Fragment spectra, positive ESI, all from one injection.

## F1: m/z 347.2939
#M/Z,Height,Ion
67.0546,148,C5H7+
69.0701,84,C5H9+
79.0543,78,C6H7+
80.9478,110,
81.0698,382,C6H9+
93.0698,434,C7H9+
95.0855,411,C7H11+
107.0853,292,C8H11+
109.1007,92,C8H13+
121.1012,510,C9H13+
123.1169,102,C9H15+
135.1166,167,C10H15+
149.1320,110,C11H17+ (C12H22O2 lost)
163.1478,163,C12H19+ (C11H20O2 lost)
177.1639,126,C13H21+ (C10H18O2 lost)
189.1632,81,C14H21+ (C9H18O2 lost)
193.7954,81,
193.8758,89,
235.1698,83,C15H23O2+ (C8H16 lost)
258.9160,88,
305.2459,1000,C20H33O2+ (C3H6 lost)
347.2921,583,precursor
Annotation: Ion formula probably C23H39O2+. Confidence 0.80. RT = 492 s.
Ranked candidates for C23H38O2 [M+H]+: CC=C(C)CCC=C(C)CCC(OC(=O)CC)=C(C)CCC=C(C)C: 9% | COC(=O)CC(C=C(C)CCC=C(C)C)CC=C(C)CCC=C(C)C: 7% | C=CC(C)(CCC=C(C)CCC=C(C)CCC=C(C)C)OC(=O)CC: 6% | other: 78%

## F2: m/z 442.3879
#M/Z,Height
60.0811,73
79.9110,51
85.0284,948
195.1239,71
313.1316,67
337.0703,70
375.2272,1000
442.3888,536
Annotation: Ion formula probably C26H52NO4+. RT = 477 s

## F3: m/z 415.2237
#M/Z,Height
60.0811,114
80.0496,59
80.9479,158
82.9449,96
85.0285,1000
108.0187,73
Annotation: Low-mass fragments fit 108.0187 C4H2N3O+, 85.0285 C4H5O2+, 80.0496 C5H6N+, 60.0811 C3H10N+. Commonly read as 85.0285 (the acylcarnitine marker), though other structures fit. RT = 421 s

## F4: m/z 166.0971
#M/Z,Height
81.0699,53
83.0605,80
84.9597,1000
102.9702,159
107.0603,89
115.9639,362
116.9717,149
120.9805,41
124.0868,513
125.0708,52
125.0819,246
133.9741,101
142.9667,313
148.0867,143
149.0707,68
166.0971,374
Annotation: Ion formula probably C8H12N3O+. Much of the strong signal is not assigned to this ion. RT = 443 s

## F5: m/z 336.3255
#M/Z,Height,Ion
55.0545,114,C4H7+
57.0703,124,C4H9+
67.0546,172,C5H7+
69.0701,644,C5H9+
81.0700,555,C6H9+
83.0856,550,C6H11+
95.0855,858,C7H11+
97.1011,503,C7H13+
107.0859,94,C8H11+
109.1010,510,C8H13+
111.1167,126,C8H15+
114.0912,101,C6H12NO+
121.1006,126,C9H13+
123.1166,356,C9H15+
133.1009,106,C10H13+
135.1168,272,C10H15+
149.1318,84,C11H17+ (C11H25NO lost)
255.1911,81,
290.6949,86,
301.2867,382,
319.2995,1000,C22H39O+ (NH3 lost)
336.3249,744,precursor
Annotation: Tentatively the lipid FA 22:2 amide (C22H41NO, [M+H]+). Confidence 0.60. RT = 516 s

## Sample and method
Source: Mus musculus
Acquired on: Q Exactive
Preparation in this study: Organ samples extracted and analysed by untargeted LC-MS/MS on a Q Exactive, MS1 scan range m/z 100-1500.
Material: blood
Sex: female
Project: ABX 3D Mouse Plates 22-28
Keywords: 3DMouse
Repository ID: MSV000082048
